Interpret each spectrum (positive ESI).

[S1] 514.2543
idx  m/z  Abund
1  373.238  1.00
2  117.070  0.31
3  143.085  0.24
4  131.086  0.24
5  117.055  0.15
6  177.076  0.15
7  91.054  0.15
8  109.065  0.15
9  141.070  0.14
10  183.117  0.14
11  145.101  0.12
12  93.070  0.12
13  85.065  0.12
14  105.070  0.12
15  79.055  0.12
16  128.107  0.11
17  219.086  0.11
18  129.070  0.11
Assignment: By mass alone: 145.101 C11H13+, 143.085 C11H11+, 141.070 C11H9+, 131.086 C10H11+, 129.070 C10H9+, 128.107 C7H14NO+, 117.070 C9H9+, 117.055 C5H9O3+, 109.065 C7H9O+, 105.070 C8H9+, 93.070 C7H9+, 91.054 C7H7+, 85.065 C5H9O+, 79.055 C6H7+. Tentative formulas, best first: C27H36N3O7+ 0.10. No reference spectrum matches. Elutes at 231 s.

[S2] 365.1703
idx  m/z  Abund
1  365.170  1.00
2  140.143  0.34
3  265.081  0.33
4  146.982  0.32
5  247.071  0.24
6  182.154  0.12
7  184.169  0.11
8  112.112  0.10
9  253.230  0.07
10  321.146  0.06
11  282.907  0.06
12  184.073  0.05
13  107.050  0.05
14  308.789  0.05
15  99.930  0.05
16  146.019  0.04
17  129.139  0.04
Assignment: The ion is C14H31NaO7P+. This scan alone may not settle the call. Elutes at 233 s.

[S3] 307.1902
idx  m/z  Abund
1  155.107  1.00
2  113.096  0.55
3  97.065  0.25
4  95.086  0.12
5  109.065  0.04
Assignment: Ion C18H27O4+, likely [M+H]+ of C18H26O4; structure open. Likely class: Prenol lipids. (p = 0.77). Elutes at 233 s.
Ranked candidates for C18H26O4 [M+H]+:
CC(=O)C=CC=C(C)C(=O)CC12OC1(C)CC(O)CC2(C)C (46%)
CC(=O)C=CC=C(C)C(=O)CC12OC1(C)CCCC2(C)CO (in silico) (3%)
not listed (51%)
Peak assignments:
155.107: C9H15O2+ (C9H12O2 lost)
113.096: C7H13O+ (C11H14O3 lost)
109.065: C7H9O+ (C11H18O3 lost)
97.065: C6H9O+
95.086: C7H11+

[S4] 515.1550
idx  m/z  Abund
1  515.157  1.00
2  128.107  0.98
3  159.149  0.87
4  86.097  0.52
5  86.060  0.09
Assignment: By mass alone: 159.149 C8H19N2O+, 128.107 C7H14NO+, 86.097 C5H12N+, 86.060 C4H8NO+. No confident formula. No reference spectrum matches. Elutes at 235 s.

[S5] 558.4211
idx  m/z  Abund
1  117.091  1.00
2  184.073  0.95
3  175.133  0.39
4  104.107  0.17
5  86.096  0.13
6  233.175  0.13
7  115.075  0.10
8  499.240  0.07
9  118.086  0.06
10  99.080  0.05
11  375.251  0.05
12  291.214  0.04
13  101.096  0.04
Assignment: By mass alone: 118.086 C5H12NO2+, 117.091 C6H13O2+, 115.075 C6H11O2+, 104.107 C5H14NO+, 86.096 C5H12N+. No confident formula. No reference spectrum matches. Elutes at 236 s.

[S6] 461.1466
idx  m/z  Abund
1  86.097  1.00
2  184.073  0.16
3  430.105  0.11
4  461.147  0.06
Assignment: Mass differences fit CH5N to 430.105. By mass alone: 86.097 C5H12N+. Tentative formulas, best first: C24H21N4O6+ 0.13; C22H26N2O7P+ 0.12. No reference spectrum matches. Elutes at 238 s.

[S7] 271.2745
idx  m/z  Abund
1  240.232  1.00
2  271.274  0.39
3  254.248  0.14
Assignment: Tentatively N-[3-(methylamino)propyl]dodecanamide, CCCCCCCCCCCC(=O)NCCCNC or a related isomer (C16H34N2O, [M+H]+). (p = 0.67). Elutes at 240 s.
Ranked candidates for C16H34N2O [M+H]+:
N-[3-(methylamino)propyl]dodecanamide, CCCCCCCCCCCC(=O)NCCCNC (67%)
not listed (33%)
Peak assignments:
271.274: precursor
254.248: C16H32NO+ (NH3 lost)
240.232: C15H30NO+ (CH5N lost)

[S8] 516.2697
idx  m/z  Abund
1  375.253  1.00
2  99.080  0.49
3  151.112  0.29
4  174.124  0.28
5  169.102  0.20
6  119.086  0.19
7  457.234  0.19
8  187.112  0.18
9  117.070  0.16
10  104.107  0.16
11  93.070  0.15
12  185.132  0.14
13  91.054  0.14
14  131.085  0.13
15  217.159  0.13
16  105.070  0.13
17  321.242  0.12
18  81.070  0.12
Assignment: Tentatively the lipid LPE 20:5;O (C25H42NO8P, [M+H]+). (p = 0.56). Elutes at 241 s.
Peak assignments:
457.234: C23H38O7P+ (C2H5NO lost)
375.253: C23H35O4+ (C2H8NO4P lost)
321.242: C20H33O3+ (C5H10NO5P lost)
217.159: C15H21O+
187.112: C13H15O+
185.132: C14H17+
169.102: C13H13+
151.112: C10H15O+
131.085: C10H11+
119.086: C9H11+
117.070: C9H9+
105.070: C8H9+
104.107: C5H14NO+
99.080: C6H11O+
93.070: C7H9+
91.054: C7H7+
81.070: C6H9+

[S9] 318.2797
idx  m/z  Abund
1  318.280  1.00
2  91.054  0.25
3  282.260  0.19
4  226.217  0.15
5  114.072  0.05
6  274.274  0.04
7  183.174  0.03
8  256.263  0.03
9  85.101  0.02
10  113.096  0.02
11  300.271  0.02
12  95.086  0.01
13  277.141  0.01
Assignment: Ion C21H36NO+, likely [M]+ of C21H36NO; structure open. (p = 0.82). Elutes at 242 s.
Ranked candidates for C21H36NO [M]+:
CCCCCCC(=O)CCCCC[N+](C)(C)Cc1ccccc1 (in silico) (18%)
not listed (82%)
Peak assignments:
318.280: precursor
226.217: C14H28NO+ (C7H8 lost)
183.174: C12H23O+ (C9H13N lost)
113.096: C7H13O+
95.086: C7H11+
91.054: C7H7+
85.101: C6H13+

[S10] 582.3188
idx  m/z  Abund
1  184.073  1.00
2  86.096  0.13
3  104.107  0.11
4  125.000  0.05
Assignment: Ion formula probably C30H49NO8P+. Likely class: Glycerophospholipids. (p = 0.76). Elutes at 244 s.
Peak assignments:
125.000: C2H6O4P+
104.107: C5H14NO+
86.096: C5H12N+

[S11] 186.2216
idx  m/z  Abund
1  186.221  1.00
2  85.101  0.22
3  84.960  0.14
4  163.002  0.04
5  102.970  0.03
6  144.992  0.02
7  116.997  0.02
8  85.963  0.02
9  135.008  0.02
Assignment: The ion is C12H28N+. May be an in-source fragment. Elutes at 246 s.

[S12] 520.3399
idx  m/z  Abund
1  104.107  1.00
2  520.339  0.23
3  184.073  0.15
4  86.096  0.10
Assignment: Likely the lipid LPC 18:2 (C26H50NO7P, [M+H]+). (p = 0.81). Elutes at 247 s.
Peak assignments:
520.339: precursor
104.107: C5H14NO+
86.096: C5H12N+

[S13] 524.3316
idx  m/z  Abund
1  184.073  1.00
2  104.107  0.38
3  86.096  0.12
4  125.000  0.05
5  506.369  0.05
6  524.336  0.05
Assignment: Ion C25H51NO8P+, likely [M+H]+ of C25H50NO8P; structure open. Likely class: Glycerophospholipids. (p = 0.98). Elutes at 247 s.
Peak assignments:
524.336: precursor
125.000: C2H6O4P+
104.107: C5H14NO+
86.096: C5H12N+

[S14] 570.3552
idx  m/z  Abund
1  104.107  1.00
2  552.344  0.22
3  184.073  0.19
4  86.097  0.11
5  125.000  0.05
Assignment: Likely the lipid LPC 22:5 (C30H52NO7P, [M+H]+). (p = 0.87). Elutes at 247 s.
Peak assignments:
552.344: C30H51NO6P+ (H2O lost)
125.000: C2H6O4P+
104.107: C5H14NO+
86.097: C5H12N+

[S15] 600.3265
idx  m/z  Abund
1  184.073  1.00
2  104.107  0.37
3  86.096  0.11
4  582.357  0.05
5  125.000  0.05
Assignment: Ion C30H51NO9P+, likely [M+H]+ of C30H50NO9P; structure open. Likely class: Glycerophospholipids. (p = 0.71). Elutes at 248 s.
Peak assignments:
125.000: C2H6O4P+
104.107: C5H14NO+
86.096: C5H12N+

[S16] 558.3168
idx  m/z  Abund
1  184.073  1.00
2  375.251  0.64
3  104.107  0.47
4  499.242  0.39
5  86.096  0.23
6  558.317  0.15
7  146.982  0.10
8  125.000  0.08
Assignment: Ion formula probably C26H50NNaO8P+. Likely class: Glycerophospholipids. (p = 0.79). Elutes at 249 s.
Peak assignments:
558.317: precursor
499.242: C23H41NaO8P+ (C3H9N lost)
375.251: C21H36NaO4+ (C5H14NO4P lost)
146.982: C2H5NaO4P+
104.107: C5H14NO+
86.096: C5H12N+

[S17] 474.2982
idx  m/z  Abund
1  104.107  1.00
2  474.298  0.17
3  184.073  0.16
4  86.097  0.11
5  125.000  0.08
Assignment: Ion formula probably C24H45NO6P+. Likely class: Glycerophospholipids. (p = 0.74). Elutes at 250 s.
Peak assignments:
474.298: precursor
125.000: C2H6O4P+
104.107: C5H14NO+
86.097: C5H12N+

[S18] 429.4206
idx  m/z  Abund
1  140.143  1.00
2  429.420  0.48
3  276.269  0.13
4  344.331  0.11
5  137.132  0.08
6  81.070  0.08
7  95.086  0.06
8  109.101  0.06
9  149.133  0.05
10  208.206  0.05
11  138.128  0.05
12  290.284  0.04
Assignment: Tentatively CC(C)=CCNCCCCN(CC=C(C)C)CC1C(C)=CCC2C(C)(C)CCCC12C or a related isomer (C29H52N2, [M+H]+). (p = 0.51). Elutes at 251 s.
Ranked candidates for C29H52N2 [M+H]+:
CC(C)=CCNCCCCN(CC=C(C)C)CC1C(C)=CCC2C(C)(C)CCCC12C (43%)
not listed (57%)
Peak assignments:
429.420: precursor
344.331: C24H42N+ (C5H11N lost)
290.284: C20H36N+ (C9H17N lost)
276.269: C19H34N+ (C10H19N lost)
208.206: C14H26N+
149.133: C11H17+
140.143: C9H18N+
138.128: C9H16N+
137.132: C10H17+
109.101: C8H13+
95.086: C7H11+
81.070: C6H9+

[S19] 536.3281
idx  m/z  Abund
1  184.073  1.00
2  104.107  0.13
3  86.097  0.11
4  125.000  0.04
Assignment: By mass alone: 104.107 C5H14NO+, 86.097 C5H12N+. No confident formula. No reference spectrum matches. Elutes at 254 s.

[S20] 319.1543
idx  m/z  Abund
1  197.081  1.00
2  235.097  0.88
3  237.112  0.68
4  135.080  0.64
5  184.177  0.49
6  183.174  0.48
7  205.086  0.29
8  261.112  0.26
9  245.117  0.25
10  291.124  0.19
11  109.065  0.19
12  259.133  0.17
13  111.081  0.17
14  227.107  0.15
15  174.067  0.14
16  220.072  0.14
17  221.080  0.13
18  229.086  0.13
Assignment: Ion C18H23O5+, likely [M+H]+ of C18H22O5; structure open. (p = 0.73). Elutes at 254 s.
Peak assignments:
291.124: C16H19O5+ (C2H4 lost)
261.112: C15H17O4+ (C3H6O lost)
259.133: C16H19O3+ (C2H4O2 lost)
245.117: C15H17O3+ (C3H6O2 lost)
237.112: C13H17O4+ (C5H6O lost)
235.097: C13H15O4+ (C5H8O lost)
229.086: C14H13O3+ (C4H10O2 lost)
227.107: C15H15O2+ (C3H8O3 lost)
221.080: C12H13O4+ (C6H10O lost)
220.072: C12H12O4+•
205.086: C12H13O3+ (C6H10O2 lost)
197.081: C10H13O4+ (C8H10O lost)
174.067: C11H10O2+•
135.080: C9H11O+ (C9H12O4 lost)
111.081: C7H11O+
109.065: C7H9O+

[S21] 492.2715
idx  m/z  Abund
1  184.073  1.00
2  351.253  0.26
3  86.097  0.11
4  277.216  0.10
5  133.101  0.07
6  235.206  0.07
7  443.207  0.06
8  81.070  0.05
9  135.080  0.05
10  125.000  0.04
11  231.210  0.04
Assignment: Mass differences fit C2H8NO4P to 351.253. By mass alone: 133.101 C10H13+, 86.097 C5H12N+. Tentative formulas, best first: C23H43NO8P+ 0.24. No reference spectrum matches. Elutes at 255 s.

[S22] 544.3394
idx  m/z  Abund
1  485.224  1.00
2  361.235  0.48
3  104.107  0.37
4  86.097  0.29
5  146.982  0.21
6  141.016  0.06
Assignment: The ion is C26H52NNaO7P+. Likely class: Glycerophospholipids. Another ion of the same compound would help confirm this. (p = 0.98). Elutes at 256 s.
Peak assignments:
146.982: C2H5NaO4P+
141.016: C4H6NaO4+
104.107: C5H14NO+
86.097: C5H12N+

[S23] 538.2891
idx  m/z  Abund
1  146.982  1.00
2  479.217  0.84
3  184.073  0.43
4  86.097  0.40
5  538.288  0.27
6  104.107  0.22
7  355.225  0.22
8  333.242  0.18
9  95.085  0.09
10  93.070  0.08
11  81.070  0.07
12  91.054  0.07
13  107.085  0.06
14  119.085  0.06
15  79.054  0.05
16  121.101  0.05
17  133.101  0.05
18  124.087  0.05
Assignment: Ion C26H46NNaO7P+, likely [M+Na]+ of C26H46NO7P; structure open. Likely class: Glycerophospholipids. (p = 0.94). Elutes at 257 s.
Peak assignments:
538.288: precursor
479.217: C23H37NaO7P+ (C3H9N lost)
333.242: C21H33O3+
146.982: C2H5NaO4P+
133.101: C10H13+
121.101: C9H13+
119.085: C9H11+
107.085: C8H11+
104.107: C5H14NO+
95.085: C7H11+
93.070: C7H9+
91.054: C7H7+
86.097: C5H12N+
81.070: C6H9+
79.054: C6H7+

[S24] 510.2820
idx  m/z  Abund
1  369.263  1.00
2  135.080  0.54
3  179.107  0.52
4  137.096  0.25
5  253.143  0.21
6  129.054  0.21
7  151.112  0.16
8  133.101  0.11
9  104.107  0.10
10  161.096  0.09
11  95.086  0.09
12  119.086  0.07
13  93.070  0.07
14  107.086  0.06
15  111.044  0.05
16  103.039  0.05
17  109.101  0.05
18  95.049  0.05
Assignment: Ion formula probably C23H45NO9P+. (p = 0.63). Elutes at 258 s.
Peak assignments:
369.263: C21H37O5+ (C2H8NO4P lost)
253.143: C14H21O4+
179.107: C11H15O2+
161.096: C11H13O+
151.112: C10H15O+
137.096: C9H13O+
135.080: C9H11O+
133.101: C10H13+
129.054: C6H9O3+
119.086: C9H11+
111.044: C6H7O2+
109.101: C8H13+
107.086: C8H11+
104.107: C5H14NO+
103.039: C4H7O3+
95.086: C7H11+
95.049: C6H7O+
93.070: C7H9+

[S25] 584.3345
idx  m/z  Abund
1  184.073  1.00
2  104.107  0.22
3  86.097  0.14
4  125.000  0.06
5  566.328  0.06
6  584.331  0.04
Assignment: Tentatively the lipid LPC 22:6;O (C30H50NO8P, [M+H]+). (p = 0.57). Elutes at 261 s.
Peak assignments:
584.331: precursor
125.000: C2H6O4P+
104.107: C5H14NO+
86.097: C5H12N+

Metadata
Organism or sample type: Tunicata
Instrument: Q Exactive
Preparation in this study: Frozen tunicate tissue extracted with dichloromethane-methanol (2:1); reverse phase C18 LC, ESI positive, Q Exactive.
Run details: method: C18 reverse phase, ESI positive, Q Exactive; extract: dichloromethane-methanol (2:1); strain: Didemnum sp - Yellow; material: tunicate tissue
Study: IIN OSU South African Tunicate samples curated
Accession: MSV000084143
